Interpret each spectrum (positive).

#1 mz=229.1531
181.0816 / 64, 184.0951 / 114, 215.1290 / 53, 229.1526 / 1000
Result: Ion formula C11H21N2O3+; adduct and structure open. A better scan would help confirm this. It comes off at 2.7 min.

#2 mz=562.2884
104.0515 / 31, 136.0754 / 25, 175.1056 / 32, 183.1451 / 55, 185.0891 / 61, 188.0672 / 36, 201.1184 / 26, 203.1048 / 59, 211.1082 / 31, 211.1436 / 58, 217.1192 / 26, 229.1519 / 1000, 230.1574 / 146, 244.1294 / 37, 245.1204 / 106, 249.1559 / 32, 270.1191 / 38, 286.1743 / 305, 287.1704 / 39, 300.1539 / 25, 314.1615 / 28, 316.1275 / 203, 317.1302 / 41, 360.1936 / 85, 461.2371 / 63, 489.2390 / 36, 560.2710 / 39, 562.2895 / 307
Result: Ion C24H44N5O8S+, likely [M+H]+ of C24H43N5O8S; structure open. It comes off at 2.7 min.
Annotated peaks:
  562.2895 precursor
  245.1204 C12H21O3S+
  229.1519 C11H21N2O3+
  211.1436 C11H19N2O2+

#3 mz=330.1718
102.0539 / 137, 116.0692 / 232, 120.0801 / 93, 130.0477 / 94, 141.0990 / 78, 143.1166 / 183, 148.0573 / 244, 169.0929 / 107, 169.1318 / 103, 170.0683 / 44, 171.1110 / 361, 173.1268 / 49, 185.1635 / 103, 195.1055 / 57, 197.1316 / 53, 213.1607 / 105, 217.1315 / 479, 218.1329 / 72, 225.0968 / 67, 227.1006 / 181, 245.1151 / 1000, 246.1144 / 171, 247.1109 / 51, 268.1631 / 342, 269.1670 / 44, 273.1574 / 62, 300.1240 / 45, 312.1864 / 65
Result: Small ions: 116.0692 C5H10NO2+, 102.0539 C4H8NO2+. It comes off at 2.7 min.

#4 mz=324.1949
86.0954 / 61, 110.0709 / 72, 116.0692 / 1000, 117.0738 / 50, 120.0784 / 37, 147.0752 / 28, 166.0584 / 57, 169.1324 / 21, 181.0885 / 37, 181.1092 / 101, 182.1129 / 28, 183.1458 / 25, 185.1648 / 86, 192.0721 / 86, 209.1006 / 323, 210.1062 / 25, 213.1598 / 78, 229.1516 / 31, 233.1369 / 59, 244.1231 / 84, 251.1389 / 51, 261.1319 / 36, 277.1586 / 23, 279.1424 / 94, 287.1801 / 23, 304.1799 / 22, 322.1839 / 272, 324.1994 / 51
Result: Small ions: 116.0692 C5H10NO2+, 86.0954 C5H12N+. It comes off at 2.8 min.

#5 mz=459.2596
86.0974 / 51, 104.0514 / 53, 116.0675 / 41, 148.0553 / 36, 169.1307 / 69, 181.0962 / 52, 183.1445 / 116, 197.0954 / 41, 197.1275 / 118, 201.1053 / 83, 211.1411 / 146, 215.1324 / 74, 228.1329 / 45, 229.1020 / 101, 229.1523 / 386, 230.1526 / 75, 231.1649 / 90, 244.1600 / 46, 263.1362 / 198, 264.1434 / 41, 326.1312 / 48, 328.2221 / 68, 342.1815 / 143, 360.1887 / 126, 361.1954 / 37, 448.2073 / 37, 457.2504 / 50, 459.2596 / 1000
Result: Ion C24H35N4O5+, likely [M+H]+ of C24H34N4O5; structure open. A better scan would help confirm this. It comes off at 2.8 min.
Annotated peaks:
  459.2596 precursor
  360.1887 C19H26N3O4+ loss of C5H9NO
  342.1815 C19H24N3O3+
  328.2221 C16H30N3O4+
  229.1523 C11H21N2O3+
  229.1020 C18H13+
  228.1329 C10H18N3O3+
  211.1411 C6H19N4O4+
  197.1275 C10H17N2O2+
  197.0954 C14H13O+
  181.0962 C9H13N2O2+
  86.0974 C5H12N+

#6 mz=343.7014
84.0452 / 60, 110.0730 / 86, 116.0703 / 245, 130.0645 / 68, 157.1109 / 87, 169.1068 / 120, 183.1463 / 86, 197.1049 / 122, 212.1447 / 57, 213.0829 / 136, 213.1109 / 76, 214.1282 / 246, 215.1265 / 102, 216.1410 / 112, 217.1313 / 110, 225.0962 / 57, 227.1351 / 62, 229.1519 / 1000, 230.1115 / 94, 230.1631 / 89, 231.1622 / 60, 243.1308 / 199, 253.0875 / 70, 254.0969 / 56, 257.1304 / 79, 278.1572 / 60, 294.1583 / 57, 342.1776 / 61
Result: Small ions: 116.0703 C5H10NO2+, 84.0452 C4H6NO+. It comes off at 2.9 min.

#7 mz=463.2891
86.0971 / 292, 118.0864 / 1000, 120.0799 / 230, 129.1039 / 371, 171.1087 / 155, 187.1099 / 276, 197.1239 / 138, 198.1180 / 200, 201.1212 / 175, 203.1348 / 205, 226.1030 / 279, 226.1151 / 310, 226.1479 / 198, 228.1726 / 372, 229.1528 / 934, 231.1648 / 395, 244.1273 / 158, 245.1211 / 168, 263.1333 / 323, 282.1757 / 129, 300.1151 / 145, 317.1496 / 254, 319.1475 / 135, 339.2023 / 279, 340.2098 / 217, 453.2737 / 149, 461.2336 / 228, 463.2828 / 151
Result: Best ion formula, uncertain: C22H40N4NaO5+. Another ion of the same compound would help confirm this. It comes off at 3.0 min.
Annotated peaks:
  319.1475 C16H24NaO5+
  317.1496 C15H22N2NaO4+
  282.1757 C12H25N3NaO3+
  245.1211 C7H18N4NaO4+
  226.1151 C8H17N3NaO3+
  226.1030 C9H17NNaO4+
  171.1087 C6H16N2NaO2+
  129.1039 C6H13N2O+
  118.0864 C5H12NO2+
  86.0971 C5H12N+

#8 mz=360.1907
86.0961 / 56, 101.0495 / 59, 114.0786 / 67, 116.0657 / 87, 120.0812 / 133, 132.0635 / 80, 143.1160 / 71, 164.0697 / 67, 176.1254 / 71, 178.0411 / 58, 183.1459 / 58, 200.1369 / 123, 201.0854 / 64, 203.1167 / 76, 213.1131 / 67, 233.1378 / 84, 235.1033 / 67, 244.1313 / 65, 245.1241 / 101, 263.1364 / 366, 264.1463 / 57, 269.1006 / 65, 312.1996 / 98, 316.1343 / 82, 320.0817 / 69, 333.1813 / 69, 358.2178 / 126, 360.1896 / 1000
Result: Losses from the precursor: HCN to 333.1813. Small ions: 132.0635 C5H10NO3+, 86.0961 C5H12N+. Often a marker: 86.0961 (leucine or isoleucine immonium); isomers are possible. It comes off at 3.0 min.

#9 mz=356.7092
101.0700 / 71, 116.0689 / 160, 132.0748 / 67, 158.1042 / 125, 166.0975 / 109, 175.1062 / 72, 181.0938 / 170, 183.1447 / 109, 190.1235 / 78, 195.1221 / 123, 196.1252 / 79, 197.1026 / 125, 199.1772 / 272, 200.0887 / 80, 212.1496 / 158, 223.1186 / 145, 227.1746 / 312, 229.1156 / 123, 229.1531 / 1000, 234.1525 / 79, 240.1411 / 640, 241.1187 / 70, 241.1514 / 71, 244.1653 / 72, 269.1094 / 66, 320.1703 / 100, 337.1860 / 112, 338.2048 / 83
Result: Small ions: 116.0689 C5H10NO2+, 101.0700 C4H9N2O+. It comes off at 3.0 min.

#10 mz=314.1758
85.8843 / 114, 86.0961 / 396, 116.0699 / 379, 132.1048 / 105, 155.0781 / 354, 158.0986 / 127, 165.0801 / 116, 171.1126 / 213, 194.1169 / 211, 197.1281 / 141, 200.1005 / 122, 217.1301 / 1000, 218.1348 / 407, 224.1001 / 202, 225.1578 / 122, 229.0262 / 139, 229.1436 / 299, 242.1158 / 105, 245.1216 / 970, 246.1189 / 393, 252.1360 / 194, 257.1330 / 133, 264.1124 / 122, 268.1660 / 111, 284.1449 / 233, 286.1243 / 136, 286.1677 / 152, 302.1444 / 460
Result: Small ions: 116.0699 C5H10NO2+, 86.0961 C5H12N+. Often a marker: 86.0961 (leucine or isoleucine immonium); isomers are possible. It comes off at 3.1 min.

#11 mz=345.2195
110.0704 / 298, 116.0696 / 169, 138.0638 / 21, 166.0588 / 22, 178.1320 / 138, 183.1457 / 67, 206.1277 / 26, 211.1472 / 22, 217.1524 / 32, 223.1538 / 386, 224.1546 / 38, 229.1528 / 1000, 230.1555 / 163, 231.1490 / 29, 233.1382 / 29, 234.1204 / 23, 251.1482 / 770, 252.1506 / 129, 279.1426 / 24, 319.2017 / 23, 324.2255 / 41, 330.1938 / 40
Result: Candidate ion formulas, none certain: C17H33N2O3S+ (75% of fragment height). Small ions: 116.0696 C5H10NO2+. It comes off at 3.1 min.

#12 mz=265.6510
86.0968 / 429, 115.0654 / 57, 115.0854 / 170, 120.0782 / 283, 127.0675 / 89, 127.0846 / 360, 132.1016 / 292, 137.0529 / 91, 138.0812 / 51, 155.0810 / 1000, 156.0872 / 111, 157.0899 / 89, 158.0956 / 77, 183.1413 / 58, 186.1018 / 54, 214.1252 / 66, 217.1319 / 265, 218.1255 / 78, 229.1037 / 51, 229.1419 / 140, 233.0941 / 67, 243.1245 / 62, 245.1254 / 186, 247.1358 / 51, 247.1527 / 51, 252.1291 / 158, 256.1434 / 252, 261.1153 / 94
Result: Unknown. It comes off at 3.1 min.

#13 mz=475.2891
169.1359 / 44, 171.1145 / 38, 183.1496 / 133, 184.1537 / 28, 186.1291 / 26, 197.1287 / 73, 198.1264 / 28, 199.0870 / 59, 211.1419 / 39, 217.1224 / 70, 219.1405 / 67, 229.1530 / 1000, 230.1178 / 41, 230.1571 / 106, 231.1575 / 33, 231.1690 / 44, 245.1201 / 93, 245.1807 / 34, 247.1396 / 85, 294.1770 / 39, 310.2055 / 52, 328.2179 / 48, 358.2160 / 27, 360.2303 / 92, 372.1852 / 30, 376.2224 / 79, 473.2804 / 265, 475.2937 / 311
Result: Best ion formula, uncertain: C23H40N4NaO5+. Another ion of the same compound would help confirm this. It comes off at 3.1 min.
Annotated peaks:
  475.2937 precursor
  360.2303 C20H30N3O3+
  328.2179 C14H31N3NaO4+
  245.1201 C7H18N4NaO4+
  230.1178 C14H16NO2+
  217.1224 C14H17O2+
  199.0870 C12H11N2O+
  183.1496 C10H19N2O+

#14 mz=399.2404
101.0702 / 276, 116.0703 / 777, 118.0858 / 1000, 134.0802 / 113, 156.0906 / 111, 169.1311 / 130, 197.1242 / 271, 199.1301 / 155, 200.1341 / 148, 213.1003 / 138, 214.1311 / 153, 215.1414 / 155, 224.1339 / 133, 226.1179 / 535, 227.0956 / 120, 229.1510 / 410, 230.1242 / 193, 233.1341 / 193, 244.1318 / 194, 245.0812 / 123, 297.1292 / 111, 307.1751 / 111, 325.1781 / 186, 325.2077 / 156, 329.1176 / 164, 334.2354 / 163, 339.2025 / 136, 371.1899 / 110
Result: Small ions: 134.0802 C5H12NO3+, 118.0858 C5H12NO2+, 116.0703 C5H10NO2+, 101.0702 C4H9N2O+. It comes off at 3.2 min.

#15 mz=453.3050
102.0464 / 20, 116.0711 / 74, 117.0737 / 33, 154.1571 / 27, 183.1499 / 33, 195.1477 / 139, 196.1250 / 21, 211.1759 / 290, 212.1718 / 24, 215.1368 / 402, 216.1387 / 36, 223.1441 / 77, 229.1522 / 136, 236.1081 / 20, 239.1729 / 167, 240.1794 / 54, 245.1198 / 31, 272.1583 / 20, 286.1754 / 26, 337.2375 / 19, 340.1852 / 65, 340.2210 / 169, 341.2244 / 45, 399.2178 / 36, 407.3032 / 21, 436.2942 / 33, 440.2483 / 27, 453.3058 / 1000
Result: Best ion formula, uncertain: C23H41N4O5+. It comes off at 3.2 min.
Annotated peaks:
  453.3058 precursor
  407.3032 C22H39N4O3+ loss of CH2O2
  340.2210 C17H30N3O4+
  340.1852 C16H26N3O5+
  286.1754 C13H24N3O4+
  272.1583 C12H22N3O4+
  236.1081 C16H14NO+
  229.1522 C11H21N2O3+
  223.1441 C12H19N2O2+
  215.1368 C10H19N2O3+
  195.1477 C11H19N2O+
  183.1499 C10H19N2O+
  154.1571 C10H20N+
  116.0711 C5H10NO2+

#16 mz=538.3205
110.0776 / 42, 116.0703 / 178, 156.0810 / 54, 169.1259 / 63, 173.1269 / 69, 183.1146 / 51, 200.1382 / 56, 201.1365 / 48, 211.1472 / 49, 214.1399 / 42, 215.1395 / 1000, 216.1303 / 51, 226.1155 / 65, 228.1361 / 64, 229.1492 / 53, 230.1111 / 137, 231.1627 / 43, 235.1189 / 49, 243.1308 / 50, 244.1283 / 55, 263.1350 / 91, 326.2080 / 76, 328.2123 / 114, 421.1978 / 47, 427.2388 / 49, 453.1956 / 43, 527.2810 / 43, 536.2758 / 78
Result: Small ions: 156.0810 C11H10N+, 116.0703 C5H10NO2+. It comes off at 3.4 min.

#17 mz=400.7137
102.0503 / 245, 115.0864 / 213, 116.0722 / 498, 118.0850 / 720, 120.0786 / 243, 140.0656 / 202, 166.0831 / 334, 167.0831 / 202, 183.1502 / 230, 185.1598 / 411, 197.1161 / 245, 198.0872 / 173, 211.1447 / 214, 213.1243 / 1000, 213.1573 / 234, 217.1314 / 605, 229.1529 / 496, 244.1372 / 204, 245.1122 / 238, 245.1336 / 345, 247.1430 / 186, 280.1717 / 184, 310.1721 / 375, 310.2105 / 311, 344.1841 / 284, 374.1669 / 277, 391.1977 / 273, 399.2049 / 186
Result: Small ions: 118.0850 C5H12NO2+, 116.0722 C5H10NO2+, 115.0864 C5H11N2O+. It comes off at 3.4 min.

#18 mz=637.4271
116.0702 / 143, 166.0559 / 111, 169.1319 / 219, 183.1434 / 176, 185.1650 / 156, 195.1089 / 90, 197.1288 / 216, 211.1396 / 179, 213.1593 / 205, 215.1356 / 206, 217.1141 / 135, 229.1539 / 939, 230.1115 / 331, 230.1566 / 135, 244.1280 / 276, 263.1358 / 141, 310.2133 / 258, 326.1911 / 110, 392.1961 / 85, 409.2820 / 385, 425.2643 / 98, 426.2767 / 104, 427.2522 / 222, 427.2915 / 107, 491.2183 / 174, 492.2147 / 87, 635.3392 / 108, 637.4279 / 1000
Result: Ion C32H57N6O7+, likely [M+H]+ of C32H56N6O7; structure open. A better scan would help confirm this. It comes off at 3.4 min.
Annotated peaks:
  637.4279 precursor
  427.2522 C20H35N4O6+
  425.2643 C22H37N2O6+
  409.2820 C21H37N4O4+
  392.1961 C18H26N5O5+
  244.1280 C10H18N3O4+
  229.1539 C11H21N2O3+
  213.1593 C11H21N2O2+
  211.1396 C6H19N4O4+
  197.1288 C10H17N2O2+
  195.1089 C5H15N4O4+
  185.1650 C10H21N2O+
  116.0702 C5H10NO2+

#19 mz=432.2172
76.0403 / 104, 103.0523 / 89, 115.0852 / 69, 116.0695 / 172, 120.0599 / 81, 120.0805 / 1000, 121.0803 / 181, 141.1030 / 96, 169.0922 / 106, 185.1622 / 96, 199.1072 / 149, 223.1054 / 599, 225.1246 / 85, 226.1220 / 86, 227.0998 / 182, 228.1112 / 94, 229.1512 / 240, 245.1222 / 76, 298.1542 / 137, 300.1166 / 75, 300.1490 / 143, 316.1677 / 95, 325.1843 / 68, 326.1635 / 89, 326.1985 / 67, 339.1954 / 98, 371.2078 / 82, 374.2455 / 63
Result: Small ions: 116.0695 C5H10NO2+, 115.0852 C5H11N2O+, 76.0403 C2H6NO2+. It comes off at 3.4 min.

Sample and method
Source: Staphylococcus hominis
Instrument: maXis
Setting: healthy human skin isolate
Extract: methanol
Medium: Tryptic Soy Broth
Material: bacterial culture supernatant extract
Dataset: Staphylococcus healthy skin isolates
